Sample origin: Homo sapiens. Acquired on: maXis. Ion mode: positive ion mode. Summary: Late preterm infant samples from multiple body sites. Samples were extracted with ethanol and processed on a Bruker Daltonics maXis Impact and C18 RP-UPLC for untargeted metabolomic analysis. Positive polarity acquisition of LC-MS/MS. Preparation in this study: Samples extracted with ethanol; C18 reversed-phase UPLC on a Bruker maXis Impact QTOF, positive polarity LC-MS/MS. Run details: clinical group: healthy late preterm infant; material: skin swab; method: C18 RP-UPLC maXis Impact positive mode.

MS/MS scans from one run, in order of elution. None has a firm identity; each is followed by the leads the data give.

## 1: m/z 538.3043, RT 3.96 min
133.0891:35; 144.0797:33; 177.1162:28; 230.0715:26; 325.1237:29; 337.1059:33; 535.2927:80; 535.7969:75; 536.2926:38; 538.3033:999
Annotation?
Ion formula probably C26H45NNaO9+. This ion alone may not settle the call.

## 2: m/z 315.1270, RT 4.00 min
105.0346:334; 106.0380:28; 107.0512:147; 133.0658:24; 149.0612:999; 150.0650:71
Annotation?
Likely Diethylene glycol dibenzoate, O=C(OCCOCCOC(=O)c1ccccc1)c1ccccc1 or a close isomer (C18H18O5, [M+H]+).
Peak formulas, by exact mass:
- 149.0612: C9H9O2+
- 107.0512: C7H7O+
- 105.0346: C7H5O+
Ranked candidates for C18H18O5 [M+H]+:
- 48% Diethylene glycol dibenzoate, O=C(OCCOCCOC(=O)c1ccccc1)c1ccccc1
- 52% other

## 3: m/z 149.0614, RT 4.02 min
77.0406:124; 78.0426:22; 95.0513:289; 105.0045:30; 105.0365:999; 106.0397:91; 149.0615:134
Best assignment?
Ion formula probably C9H9O2+. This scan alone may not settle the call. Some main peaks are unassigned, so the spectrum may be mixed.

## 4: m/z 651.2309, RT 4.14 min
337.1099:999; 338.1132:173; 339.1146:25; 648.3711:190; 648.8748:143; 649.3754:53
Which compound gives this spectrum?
Tentative formulas, best first: C31H39O15+ (score 0.19, explains 62%). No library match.

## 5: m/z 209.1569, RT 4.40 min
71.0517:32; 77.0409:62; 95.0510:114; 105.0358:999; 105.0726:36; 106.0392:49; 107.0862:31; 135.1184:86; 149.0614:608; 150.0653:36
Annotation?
Small ions: 135.1184 C10H15+, 95.0510 C6H7O+. Formula: undetermined. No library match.

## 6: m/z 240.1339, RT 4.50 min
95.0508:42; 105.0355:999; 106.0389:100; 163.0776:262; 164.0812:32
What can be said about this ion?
Tentative formulas, best first: C11H18N3O3+ (score 0.72, explains 94%). Top candidate: [M+H]+ of C11H17N3O3. If C11H18N3O3+: assigned ions: 163.0776 C10H11O2+, 105.0355 C7H5O+, 95.0508 C6H7O+. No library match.

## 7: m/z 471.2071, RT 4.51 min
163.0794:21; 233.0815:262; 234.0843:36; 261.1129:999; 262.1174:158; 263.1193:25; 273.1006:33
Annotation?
Ion formula probably C26H31O8+. This scan alone may not settle the call.
Peak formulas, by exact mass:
- 261.1129: C15H17O4+
- 233.0815: C13H13O4+

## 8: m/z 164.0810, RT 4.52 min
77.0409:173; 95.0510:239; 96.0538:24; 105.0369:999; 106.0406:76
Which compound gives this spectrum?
Ion formula probably C10H11O2+. What was isolated is the M+1 isotope of that ion.

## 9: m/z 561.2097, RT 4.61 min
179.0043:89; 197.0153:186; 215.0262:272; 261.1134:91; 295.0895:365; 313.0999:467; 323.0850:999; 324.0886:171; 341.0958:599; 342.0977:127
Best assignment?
Tentative formulas, best first: C27H33N2O11+ (score 0.36, explains 100%). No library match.

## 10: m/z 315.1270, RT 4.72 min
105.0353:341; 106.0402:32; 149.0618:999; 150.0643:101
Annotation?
Likely Diethylene glycol dibenzoate, O=C(OCCOCCOC(=O)c1ccccc1)c1ccccc1 or a close isomer (C18H18O5, [M+H]+).
Peak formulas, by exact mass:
- 149.0618: C9H9O2+
- 105.0353: C7H5O+
Ranked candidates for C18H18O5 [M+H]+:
- 48% Diethylene glycol dibenzoate, O=C(OCCOCCOC(=O)c1ccccc1)c1ccccc1
- 52% other

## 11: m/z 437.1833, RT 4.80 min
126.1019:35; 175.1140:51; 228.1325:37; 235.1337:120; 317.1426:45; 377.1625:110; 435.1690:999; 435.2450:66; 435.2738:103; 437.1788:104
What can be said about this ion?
Ion formula probably C20H30NaO9+. This scan alone may not settle the call. Some main peaks are unassigned, so the spectrum may be mixed.

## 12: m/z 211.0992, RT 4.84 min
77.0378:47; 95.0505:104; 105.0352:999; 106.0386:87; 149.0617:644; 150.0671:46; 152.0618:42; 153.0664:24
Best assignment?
[M+H]+ of C11H14O4, probably 2-(2-Hydroxyethoxy)ethyl benzoate, O=C(OCCOCCO)c1ccccc1. Class: Benzene and substituted derivatives.
Peak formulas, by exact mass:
- 149.0617: C9H9O2+ (*CCOC(=O)c1ccccc1)
- 105.0352: C7H5O+ benzoyl
- 95.0505: C6H7O+
- 77.0378: C6H5+ phenyl
Ranked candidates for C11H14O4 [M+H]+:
- 75% 2-(2-Hydroxyethoxy)ethyl benzoate, O=C(OCCOCCO)c1ccccc1
- 25% other

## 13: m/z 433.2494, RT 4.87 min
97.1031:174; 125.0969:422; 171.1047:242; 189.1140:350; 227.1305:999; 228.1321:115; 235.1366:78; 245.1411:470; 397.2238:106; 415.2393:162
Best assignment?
Precursor loses H2O to 415.2393. Small ions: 97.1031 C7H13+. Formula: undetermined. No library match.

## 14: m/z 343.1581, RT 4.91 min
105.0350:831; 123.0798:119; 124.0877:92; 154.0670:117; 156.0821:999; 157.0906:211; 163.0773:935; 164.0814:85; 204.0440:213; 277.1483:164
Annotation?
Composition C20H23O5+; not identified further. This scan alone may not settle the call.
Peak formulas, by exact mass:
- 163.0773: C10H11O2+
- 123.0798: C8H11O+
- 105.0350: C7H5O+

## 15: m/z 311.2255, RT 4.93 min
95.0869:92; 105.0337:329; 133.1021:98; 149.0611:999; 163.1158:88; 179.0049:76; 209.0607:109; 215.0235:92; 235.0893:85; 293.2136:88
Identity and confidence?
Ion formula probably C18H31O4+. This scan alone may not settle the call.
Peak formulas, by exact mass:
- 293.2136: C18H29O3+ loss of H2O
- 149.0611: C9H9O2+
- 133.1021: C10H13+
- 105.0337: C7H5O+
- 95.0869: C7H11+

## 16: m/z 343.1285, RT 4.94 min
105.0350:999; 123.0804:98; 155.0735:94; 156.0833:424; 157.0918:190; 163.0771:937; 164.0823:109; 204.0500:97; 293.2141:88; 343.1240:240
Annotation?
Ion formula probably C13H24N2NaO5S+. The call may need more than this one scan.
Peak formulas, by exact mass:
- 204.0500: C11H10NOS+
- 123.0804: C8H11O+
- 105.0350: C7H5O+

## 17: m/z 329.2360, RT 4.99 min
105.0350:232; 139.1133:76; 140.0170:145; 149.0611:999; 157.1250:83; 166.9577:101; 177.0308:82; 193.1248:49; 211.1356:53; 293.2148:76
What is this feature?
Tentatively the lipid FA 18:2;O3 (C18H32O5, [M+H]+).
Peak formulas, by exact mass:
- 293.2148: C18H29O3+ loss of 2 H2O
- 211.1356: C12H19O3+
- 149.0611: C9H9O2+
- 139.1133: C9H15O+
- 105.0350: C7H5O+

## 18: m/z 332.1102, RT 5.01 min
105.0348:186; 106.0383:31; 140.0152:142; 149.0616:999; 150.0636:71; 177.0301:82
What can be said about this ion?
Tentative formulas, best first: C12H18N3O8+ (score 0.13, explains 92%). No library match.

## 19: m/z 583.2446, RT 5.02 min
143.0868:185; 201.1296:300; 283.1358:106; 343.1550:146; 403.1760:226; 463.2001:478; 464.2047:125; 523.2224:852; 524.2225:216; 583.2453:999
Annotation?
Precursor loses C2H4O2 to 523.2224. Tentative formulas, best first: C26H39N4O9S+ (score 0.30, explains 94%). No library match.

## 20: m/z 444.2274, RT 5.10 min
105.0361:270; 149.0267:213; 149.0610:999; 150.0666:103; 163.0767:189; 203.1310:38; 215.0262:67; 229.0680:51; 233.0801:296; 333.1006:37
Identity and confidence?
Ion formula probably C21H34NO9+. This scan alone may not settle the call.
Peak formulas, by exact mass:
- 233.0801: C13H13O4+
- 229.0680: C17H9O+
- 163.0767: C10H11O2+
- 149.0610: C9H9O2+

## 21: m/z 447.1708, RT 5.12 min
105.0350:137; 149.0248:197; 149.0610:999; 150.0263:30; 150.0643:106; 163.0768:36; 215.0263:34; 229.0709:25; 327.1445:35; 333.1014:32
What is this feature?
Ion formula probably C23H27O9+. This ion alone may not settle the call.
Peak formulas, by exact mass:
- 149.0610: C9H9O2+
- 149.0248: C8H5O3+
- 105.0350: C7H5O+

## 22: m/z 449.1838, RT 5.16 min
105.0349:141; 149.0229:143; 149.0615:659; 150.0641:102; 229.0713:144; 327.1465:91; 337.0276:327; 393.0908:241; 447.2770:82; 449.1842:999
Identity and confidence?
Ion formula probably C21H30NaO9+. This scan alone may not settle the call.
Peak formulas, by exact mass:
- 449.1842: C21H30NaO9+ precursor
- 327.1465: C16H23O7+
- 149.0615: C9H9O2+
- 105.0349: C7H5O+

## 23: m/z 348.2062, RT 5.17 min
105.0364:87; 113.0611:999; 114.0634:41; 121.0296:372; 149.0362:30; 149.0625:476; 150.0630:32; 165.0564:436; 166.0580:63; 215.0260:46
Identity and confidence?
[M+NH4]+ of C16H26O7; best candidate, uncertain: Tetraethylene glycol dimethacrylate, C=C(C)C(=O)OCCOCCOCCOCCOC(=O)C(=C)C. This scan alone may not settle the call.
Peak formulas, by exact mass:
- 165.0564: C9H9O3+
- 121.0296: C7H5O2+
- 113.0611: C6H9O2+
Ranked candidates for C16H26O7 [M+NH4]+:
- 68% Tetraethylene glycol dimethacrylate, C=C(C)C(=O)OCCOCCOCCOCCOC(=O)C(=C)C
- 32% other

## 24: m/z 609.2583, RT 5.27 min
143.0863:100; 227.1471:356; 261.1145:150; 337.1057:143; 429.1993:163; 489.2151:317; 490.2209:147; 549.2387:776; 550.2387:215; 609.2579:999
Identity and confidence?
Likely formula C28H42O13 ([M+Na]+, ion C28H42NaO13+). This scan alone may not settle the call.
Peak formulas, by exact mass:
- 609.2579: C28H42NaO13+ precursor
- 549.2387: C28H37O11+ loss of H5NaO2
- 429.1993: C17H33O12+
- 261.1145: C15H17O4+
- 143.0863: C11H11+

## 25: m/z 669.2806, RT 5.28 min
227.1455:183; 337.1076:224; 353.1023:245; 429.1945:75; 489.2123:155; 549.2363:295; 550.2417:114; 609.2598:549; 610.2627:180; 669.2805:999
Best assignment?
Ion formula probably C30H46NaO15+. This scan alone may not settle the call.
Peak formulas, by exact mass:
- 669.2805: C30H46NaO15+ precursor
- 489.2123: C24H34NaO9+
- 429.1945: C17H33O12+
- 227.1455: C16H19O+

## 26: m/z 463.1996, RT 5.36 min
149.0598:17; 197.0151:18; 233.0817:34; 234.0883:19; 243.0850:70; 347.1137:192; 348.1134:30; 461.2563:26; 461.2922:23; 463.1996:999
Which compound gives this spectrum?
Ion formula probably C22H32NaO9+.
Peak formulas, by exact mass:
- 463.1996: C22H32NaO9+ precursor
- 347.1137: C16H20NaO7+
- 233.0817: C13H13O4+
- 149.0598: C9H9O2+

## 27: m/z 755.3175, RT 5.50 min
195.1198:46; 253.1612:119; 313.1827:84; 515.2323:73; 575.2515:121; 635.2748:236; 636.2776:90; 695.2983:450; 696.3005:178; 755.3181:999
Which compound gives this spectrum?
Ion formula probably C34H52NaO17+.
Peak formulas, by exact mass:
- 755.3181: C34H52NaO17+ precursor
- 695.2983: C34H47O15+ loss of H5NaO2
- 253.1612: C18H21O+

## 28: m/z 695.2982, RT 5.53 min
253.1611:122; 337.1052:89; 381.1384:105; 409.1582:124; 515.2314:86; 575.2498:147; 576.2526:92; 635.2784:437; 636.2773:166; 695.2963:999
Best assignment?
Ion formula probably C32H48NaO15+. This scan alone may not settle the call.
Peak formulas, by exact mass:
- 695.2963: C32H48NaO15+ precursor
- 635.2784: C32H43O13+ loss of H5NaO2
- 253.1611: C18H21O+

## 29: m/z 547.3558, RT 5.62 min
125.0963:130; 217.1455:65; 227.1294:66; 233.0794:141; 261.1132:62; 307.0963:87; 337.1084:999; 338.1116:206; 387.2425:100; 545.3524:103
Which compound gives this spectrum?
Tentative formulas, best first: C34H47N2O4+ (score 0.09, explains 56%). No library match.

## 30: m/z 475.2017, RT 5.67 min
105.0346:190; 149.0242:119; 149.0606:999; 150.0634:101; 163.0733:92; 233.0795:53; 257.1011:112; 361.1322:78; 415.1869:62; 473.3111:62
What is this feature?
Likely formula C25H30O9 ([M+H]+, ion C25H31O9+). Class: Benzene and substituted derivatives. This ion alone may not settle the call.
Peak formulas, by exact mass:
- 361.1322: C19H21O7+
- 257.1011: C12H17O6+
- 233.0795: C13H13O4+
- 149.0606: C9H9O2+
- 149.0242: C8H5O3+
- 105.0346: C7H5O+

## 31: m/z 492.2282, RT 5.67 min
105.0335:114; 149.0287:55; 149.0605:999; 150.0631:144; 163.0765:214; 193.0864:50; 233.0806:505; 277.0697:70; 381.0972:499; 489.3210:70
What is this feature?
Likely formula C25H30O9 ([M+NH4]+, ion C25H34NO9+). Class: Benzene and substituted derivatives. This ion alone may not settle the call.
Peak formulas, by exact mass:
- 277.0697: C14H13O6+
- 233.0806: C13H13O4+
- 193.0864: C11H13O3+
- 163.0765: C10H11O2+
- 149.0605: C9H9O2+
- 105.0335: C7H5O+

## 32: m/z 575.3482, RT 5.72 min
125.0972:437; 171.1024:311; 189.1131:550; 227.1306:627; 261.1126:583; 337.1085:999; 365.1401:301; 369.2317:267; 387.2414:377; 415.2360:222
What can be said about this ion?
Ion formula probably C29H51O11+. This scan alone may not settle the call.
Peak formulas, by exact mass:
- 415.2360: C21H35O8+
- 387.2414: C20H35O7+
- 369.2317: C20H33O6+
- 261.1126: C15H17O4+
- 227.1306: C12H19O4+
- 189.1131: C9H17O4+
- 171.1024: C9H15O3+
- 125.0972: C8H13O+

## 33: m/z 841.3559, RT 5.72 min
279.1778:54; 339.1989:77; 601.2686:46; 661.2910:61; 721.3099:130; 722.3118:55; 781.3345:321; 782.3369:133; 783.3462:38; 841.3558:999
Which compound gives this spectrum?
Precursor loses C2H4O2 to 781.3345, C6H12O6 to 661.2910. Formula: undetermined. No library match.

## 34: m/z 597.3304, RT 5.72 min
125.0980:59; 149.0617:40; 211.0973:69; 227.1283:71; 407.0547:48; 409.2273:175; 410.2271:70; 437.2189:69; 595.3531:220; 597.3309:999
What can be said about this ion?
Ion formula probably C29H50NaO11+.
Peak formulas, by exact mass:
- 597.3309: C29H50NaO11+ precursor
- 437.2189: C21H34NaO8+
- 409.2273: C22H33O7+
- 211.0973: C11H15O4+
- 149.0617: C9H9O2+
- 125.0980: C8H13O+
